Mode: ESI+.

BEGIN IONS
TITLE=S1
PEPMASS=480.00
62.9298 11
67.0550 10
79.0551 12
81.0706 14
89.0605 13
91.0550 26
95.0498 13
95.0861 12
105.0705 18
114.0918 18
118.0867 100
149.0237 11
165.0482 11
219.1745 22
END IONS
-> Small ions: 118.0867 C5H12NO2+, 114.0918 C6H12NO+. No formula scored well. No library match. It comes off at 683 s.

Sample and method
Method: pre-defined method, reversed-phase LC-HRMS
Run type: blank
Keywords: Network
Repository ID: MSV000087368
